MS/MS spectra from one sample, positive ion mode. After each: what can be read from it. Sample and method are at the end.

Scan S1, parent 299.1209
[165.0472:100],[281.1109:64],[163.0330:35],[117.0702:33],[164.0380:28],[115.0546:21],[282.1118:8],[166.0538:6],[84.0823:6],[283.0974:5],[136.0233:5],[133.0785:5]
Tentatively Cc1ccc2nc(SCC(C)(O)c3ccccc3)[nH]c2c1 (C17H18N2OS, [M+H]+). Likely class: Benzimidazoles. (p = 0.64). Elutes at 3.9 min.
Assigned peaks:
  115.0546 C9H7+
  117.0702 C9H9+
  133.0785 C5H13N2S+
  163.0330 C8H7N2S+
  165.0472 C8H9N2S+
  281.1109 C17H17N2S+ loss of H2O
Possible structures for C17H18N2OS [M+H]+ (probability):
  Cc1ccc2nc(SCC(C)(O)c3ccccc3)[nH]c2c1 (64%)
  none of these (36%)

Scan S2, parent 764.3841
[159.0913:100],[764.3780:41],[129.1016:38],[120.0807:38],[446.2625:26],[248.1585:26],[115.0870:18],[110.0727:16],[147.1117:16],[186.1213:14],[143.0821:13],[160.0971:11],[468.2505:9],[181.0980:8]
By mass alone: 159.0913 C10H11N2+, 120.0807 C8H10N+, 115.0870 C5H11N2O+. Commonly read as 159.0913 (tryptophan immonium), 120.0807 (phenylalanine immonium), though other structures fit. Elutes at 4.0 min.

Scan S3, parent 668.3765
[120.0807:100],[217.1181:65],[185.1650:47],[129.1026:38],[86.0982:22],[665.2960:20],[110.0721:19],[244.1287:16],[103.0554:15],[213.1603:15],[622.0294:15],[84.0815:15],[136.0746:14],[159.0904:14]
By mass alone: 129.1026 C6H13N2O+, 120.0807 C8H10N+. Commonly read as 120.0807 (phenylalanine immonium), though other structures fit. Elutes at 4.1 min.

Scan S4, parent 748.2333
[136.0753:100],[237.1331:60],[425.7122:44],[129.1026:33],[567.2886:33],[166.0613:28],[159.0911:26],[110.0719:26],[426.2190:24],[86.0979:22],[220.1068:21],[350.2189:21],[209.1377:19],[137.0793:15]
By mass alone: 159.0911 C10H11N2+, 129.1026 C6H13N2O+. Commonly read as 159.0911 (tryptophan immonium), though other structures fit. Elutes at 4.3 min.

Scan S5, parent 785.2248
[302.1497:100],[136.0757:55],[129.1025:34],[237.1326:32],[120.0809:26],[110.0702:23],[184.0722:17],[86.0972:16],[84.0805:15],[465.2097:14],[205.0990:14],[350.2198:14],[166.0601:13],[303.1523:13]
By mass alone: 136.0757 C8H10NO+, 129.1025 C6H13N2O+, 120.0809 C8H10N+, 84.0805 C5H10N+. Commonly read as 136.0757 (tyrosine immonium), 120.0809 (phenylalanine immonium), though other structures fit. Elutes at 4.4 min.

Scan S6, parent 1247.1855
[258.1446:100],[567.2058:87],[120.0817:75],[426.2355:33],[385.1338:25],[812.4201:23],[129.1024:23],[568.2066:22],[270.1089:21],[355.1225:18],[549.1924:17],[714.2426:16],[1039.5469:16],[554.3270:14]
By mass alone: 129.1024 C6H13N2O+. Elutes at 4.9 min.

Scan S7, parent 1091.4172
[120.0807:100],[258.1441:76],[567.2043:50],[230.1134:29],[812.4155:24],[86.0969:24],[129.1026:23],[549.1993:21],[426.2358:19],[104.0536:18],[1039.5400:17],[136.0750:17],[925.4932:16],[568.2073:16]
Tentatively Desmopressin, N=C(N)NCCCC(NC(=O)C1CCCN1C(=O)C1CSSCCC(=O)NC(Cc2ccc(O)cc2)C(=O)NC(Cc2ccccc2)C(=O)NC(CCC(N)=O)C(=O)NC(CC(N)=O)C(=O)N1)C(=O)NCC(N)=O or a related isomer (C46H64N14O12S2, [M+Na]+). (p = 0.58). Elutes at 5.0 min.
Assigned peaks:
  86.0969 C5H12N+
  104.0536 C4H10NS+
  120.0807 C8H10N+
  129.1026 C6H13N2O+
  136.0750 C8H10NO+
Possible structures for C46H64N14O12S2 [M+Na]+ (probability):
  Desmopressin, N=C(N)NCCCC(NC(=O)C1CCCN1C(=O)C1CSSCCC(=O)NC(Cc2ccc(O)cc2)C(=O)NC(Cc2ccccc2)C(=O)NC(CCC(N)=O)C(=O)NC(CC(N)=O)C(=O)N1)C(=O)NCC(N)=O (58%)
  none of these (42%)

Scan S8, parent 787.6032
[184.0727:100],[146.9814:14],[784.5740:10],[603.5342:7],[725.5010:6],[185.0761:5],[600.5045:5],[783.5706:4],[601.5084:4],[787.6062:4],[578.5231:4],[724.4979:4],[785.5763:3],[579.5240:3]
Composition C44H85NO8P+; not identified further. Likely class: Glycerophospholipids. The selected precursor is its M+1 isotope peak. (p = 0.93). Elutes at 8.7 min.

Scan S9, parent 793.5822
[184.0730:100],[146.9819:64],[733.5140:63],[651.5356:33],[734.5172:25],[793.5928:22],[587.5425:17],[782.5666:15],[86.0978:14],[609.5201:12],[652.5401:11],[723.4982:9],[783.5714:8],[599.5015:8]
Tentative composition C42H83NO10P+. The selected precursor is its M+1 isotope peak. Elutes at 9.1 min.

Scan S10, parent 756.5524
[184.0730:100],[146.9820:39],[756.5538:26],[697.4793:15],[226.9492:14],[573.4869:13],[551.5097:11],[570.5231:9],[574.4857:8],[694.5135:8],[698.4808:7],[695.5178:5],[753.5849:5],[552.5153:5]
Ion C42H79NO8P+, likely [M+H]+ of C42H78NO8P; structure open. Likely class: Glycerophospholipids. (p = 0.82). Elutes at 12.2 min.
Assigned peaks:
  184.0730 C5H15NO4P+
  570.5231 C38H68NO2+
  573.4869 C37H65O4+
  694.5135 C40H73NO6P+ loss of C2H6O2
  697.4793 C39H70O8P+ loss of C3H9N
  756.5538 precursor

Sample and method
Species: Mus musculus
MS platform: impact
Study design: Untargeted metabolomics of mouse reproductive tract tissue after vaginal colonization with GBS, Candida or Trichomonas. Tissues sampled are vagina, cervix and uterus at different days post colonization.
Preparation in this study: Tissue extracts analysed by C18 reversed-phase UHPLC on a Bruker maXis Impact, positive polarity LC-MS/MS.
Run details: method: C18 RP-UHPLC positive maXis Impact; material: cervix
